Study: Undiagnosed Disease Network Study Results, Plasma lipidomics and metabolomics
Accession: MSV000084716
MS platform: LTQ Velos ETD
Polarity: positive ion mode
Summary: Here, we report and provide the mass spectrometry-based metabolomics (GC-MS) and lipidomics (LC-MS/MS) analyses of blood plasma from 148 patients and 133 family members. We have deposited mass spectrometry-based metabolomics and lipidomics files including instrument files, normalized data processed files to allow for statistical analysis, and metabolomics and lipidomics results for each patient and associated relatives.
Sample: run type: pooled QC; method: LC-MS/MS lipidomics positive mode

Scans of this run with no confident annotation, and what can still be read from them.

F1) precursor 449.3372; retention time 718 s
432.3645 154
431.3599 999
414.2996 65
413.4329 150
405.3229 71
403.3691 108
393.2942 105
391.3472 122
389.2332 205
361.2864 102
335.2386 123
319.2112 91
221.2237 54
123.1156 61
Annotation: Ion formula probably C26H45N2O4+. This scan alone may not settle the call. Much of the strong signal is not assigned to this ion.

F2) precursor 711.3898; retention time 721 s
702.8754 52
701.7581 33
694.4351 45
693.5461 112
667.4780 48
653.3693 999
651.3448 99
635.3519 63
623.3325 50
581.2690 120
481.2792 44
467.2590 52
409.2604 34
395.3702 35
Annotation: No annotation.

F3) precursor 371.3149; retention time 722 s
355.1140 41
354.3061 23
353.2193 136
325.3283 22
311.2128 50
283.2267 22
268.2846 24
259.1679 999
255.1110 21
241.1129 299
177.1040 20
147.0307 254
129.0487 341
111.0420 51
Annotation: Composition C22H43O4+; not identified further. This scan alone may not settle the call. Much of the strong signal is not assigned to this ion.

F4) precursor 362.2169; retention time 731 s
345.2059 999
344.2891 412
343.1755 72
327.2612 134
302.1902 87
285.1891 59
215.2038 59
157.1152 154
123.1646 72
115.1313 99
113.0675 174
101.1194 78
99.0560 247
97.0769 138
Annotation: Composition C17H32NO7+; not identified further. This scan alone may not settle the call.

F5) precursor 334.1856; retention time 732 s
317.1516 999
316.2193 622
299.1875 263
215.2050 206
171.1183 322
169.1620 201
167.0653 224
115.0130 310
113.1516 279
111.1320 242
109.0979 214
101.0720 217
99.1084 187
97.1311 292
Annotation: Composition C15H28NO7+; not identified further. This scan alone may not settle the call.

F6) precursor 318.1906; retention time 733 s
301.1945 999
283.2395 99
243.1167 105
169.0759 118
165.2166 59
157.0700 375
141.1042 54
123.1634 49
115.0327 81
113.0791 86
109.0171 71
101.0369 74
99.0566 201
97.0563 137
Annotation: Composition C15H28NO6+; not identified further. This scan alone may not settle the call. Much of the strong signal is not assigned to this ion.

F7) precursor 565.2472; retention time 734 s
565.2477 235 precursor
509.1852 999 C25H35O7P2+ loss of C4H8
453.1228 587 C21H27O7P2+ loss of C8H16
397.0601 118 C17H19O7P2+ loss of C12H24
377.0911 80 C15H23O7P2+ loss of C14H20
335.1772 126 C19H28O3P+
297.1249 86 C15H22O4P+
279.1144 544 C15H20O3P+
271.2055 292 C19H27O+
241.0623 83 C11H14O4P+
223.0518 636 C11H12O3P+
215.1429 252 C15H19O+
159.0805 75 C11H11O+
104.1068 105
Annotation: Ion formula probably C29H43O7P2+. Estimated probability 0.58.

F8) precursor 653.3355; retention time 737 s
653.3370 532 precursor
447.1696 999 C20H33O7P2+
417.1593 216 C19H31O6P2+
401.2086 162
391.1072 519 C16H25O7P2+
383.1985 336 C20H32O5P+
361.0966 133 C15H23O6P2+
353.1878 606 C19H30O4P+
323.1771 200 C18H28O3P+
245.0937 381 C11H18O4P+
241.0625 167 C11H14O4P+
211.0520 95 C10H12O3P+
189.0313 161 C7H10O4P+
117.0100 385
Annotation: Ion formula probably C34H55O8P2+. Estimated probability 0.57.

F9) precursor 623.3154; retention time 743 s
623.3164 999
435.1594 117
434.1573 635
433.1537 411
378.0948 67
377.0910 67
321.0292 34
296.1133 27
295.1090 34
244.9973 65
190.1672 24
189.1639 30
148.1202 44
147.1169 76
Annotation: Ion formula probably C33H51O7P2+. The selected precursor is its M+2 isotope peak.

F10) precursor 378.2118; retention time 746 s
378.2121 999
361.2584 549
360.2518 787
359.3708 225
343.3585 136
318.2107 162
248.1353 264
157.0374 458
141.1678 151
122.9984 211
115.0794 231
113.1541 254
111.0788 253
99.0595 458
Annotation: Ion formula probably C17H32NO8+. This scan alone may not settle the call.

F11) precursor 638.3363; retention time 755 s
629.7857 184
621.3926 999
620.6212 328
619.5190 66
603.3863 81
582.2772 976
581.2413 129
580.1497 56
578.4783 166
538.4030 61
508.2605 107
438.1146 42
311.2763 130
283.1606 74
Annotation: Ion formula probably C33H54NO7P2+. Another ion of the same compound would help confirm this.

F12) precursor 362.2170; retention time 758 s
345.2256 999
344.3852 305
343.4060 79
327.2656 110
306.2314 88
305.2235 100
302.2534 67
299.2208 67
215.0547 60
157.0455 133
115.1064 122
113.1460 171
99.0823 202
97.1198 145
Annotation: Composition C17H32NO7+; not identified further. This scan alone may not settle the call.

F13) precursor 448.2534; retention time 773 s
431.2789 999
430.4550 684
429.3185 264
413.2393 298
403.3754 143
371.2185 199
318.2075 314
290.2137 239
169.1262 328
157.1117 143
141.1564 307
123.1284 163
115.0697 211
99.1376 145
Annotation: No annotation.

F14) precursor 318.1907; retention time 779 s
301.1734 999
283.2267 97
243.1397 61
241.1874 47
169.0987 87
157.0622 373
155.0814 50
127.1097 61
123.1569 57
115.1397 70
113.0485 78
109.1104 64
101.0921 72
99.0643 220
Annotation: Composition C15H28NO6+; not identified further. This scan alone may not settle the call. Much of the strong signal is not assigned to this ion.

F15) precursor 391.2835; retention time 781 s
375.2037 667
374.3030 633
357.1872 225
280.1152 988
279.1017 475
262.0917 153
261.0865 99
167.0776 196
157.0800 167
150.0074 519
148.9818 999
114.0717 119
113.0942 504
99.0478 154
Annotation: Ion formula probably C24H39O4+. This scan alone may not settle the call. Much of the strong signal is not assigned to this ion.

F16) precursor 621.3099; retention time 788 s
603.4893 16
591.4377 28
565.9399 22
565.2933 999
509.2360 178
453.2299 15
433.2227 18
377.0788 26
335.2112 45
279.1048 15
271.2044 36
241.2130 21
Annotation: Composition C33H51O7P2+; not identified further. This scan alone may not settle the call.

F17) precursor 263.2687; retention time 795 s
245.2262 35
245.1902 29
245.1536 54
245.1162 31
217.1591 23
217.1221 21
205.0843 17
203.1065 23
146.1540 18
137.0962 24
132.1382 999 C7H18NO+ loss of C7H17NO
123.0806 22
109.1009 21
104.9921 109
Annotation: Ion formula probably C14H35N2O2+. Estimated probability 0.74.

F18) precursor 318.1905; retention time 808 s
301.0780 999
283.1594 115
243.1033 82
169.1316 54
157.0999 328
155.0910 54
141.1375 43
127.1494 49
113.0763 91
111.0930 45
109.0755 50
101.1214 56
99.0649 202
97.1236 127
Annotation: Composition C15H28NO6+; not identified further. This scan alone may not settle the call. Much of the strong signal is not assigned to this ion.

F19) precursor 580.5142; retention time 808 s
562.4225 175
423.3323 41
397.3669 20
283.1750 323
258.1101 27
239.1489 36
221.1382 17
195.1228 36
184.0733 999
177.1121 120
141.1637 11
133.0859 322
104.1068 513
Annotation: Low-mass fragments fit 133.0859 C6H13O3+, 104.1068 C5H14NO+.

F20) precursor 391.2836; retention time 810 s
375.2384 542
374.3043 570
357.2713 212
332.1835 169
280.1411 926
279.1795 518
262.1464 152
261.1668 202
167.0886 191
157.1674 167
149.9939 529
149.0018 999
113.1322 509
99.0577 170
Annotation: Ion formula probably C24H39O4+. Much of the strong signal is not assigned to this ion.

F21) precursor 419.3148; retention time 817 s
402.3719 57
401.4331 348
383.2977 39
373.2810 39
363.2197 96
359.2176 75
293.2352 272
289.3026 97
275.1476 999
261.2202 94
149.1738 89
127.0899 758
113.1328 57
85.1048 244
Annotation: Composition C26H43O4+; not identified further. This scan alone may not settle the call. Much of the strong signal is not assigned to this ion.

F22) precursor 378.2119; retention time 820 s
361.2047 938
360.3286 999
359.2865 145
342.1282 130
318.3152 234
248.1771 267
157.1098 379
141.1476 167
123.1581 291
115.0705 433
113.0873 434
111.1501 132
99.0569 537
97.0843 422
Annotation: Ion formula probably C17H32NO8+. This scan alone may not settle the call. Much of the strong signal is not assigned to this ion.

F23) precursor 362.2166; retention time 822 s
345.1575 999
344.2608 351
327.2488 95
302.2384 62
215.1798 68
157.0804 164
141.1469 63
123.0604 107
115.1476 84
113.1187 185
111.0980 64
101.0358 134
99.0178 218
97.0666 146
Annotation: Composition C17H32NO7+; not identified further. This scan alone may not settle the call. Much of the strong signal is not assigned to this ion.

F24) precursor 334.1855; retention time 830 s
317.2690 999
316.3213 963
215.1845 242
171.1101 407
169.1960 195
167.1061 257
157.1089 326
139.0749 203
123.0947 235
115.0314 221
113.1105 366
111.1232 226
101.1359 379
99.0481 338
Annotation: Composition C15H28NO7+; not identified further. This scan alone may not settle the call.

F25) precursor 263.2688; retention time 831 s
245.2269 27
245.1898 23
245.1533 45
245.1167 21
217.1587 24
217.1214 19
203.1061 24
146.1539 17
137.0961 18
132.1383 999 C7H18NO+ loss of C7H17NO
123.1167 17
123.0806 21
109.1010 22
104.9921 78
Annotation: Ion formula probably C14H35N2O2+. Estimated probability 0.74.

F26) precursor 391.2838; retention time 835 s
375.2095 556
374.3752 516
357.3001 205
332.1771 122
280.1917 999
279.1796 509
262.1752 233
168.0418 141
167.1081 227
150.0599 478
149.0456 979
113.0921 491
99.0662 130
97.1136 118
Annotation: Ion formula probably C24H39O4+. This scan alone may not settle the call. Much of the strong signal is not assigned to this ion.

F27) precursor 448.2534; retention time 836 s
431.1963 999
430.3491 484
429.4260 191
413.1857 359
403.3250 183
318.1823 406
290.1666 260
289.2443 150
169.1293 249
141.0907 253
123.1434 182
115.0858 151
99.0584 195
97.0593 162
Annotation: Low-mass fragments fit 141.0907 C8H13O2+.

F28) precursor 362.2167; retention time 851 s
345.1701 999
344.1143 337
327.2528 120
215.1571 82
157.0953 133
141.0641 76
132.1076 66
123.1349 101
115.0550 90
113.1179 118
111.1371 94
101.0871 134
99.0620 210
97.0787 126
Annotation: Composition C17H32NO7+; not identified further. This scan alone may not settle the call.

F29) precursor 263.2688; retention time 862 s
245.2257 29
245.1889 18
245.1535 43
245.1167 22
217.1592 21
217.1220 17
205.0839 16
203.1067 23
146.1541 16
137.0961 25
132.1382 999 C7H18NO+ loss of C7H17NO
123.0803 27
109.1009 20
104.9921 85
Annotation: Ion formula probably C14H35N2O2+. Estimated probability 0.74.
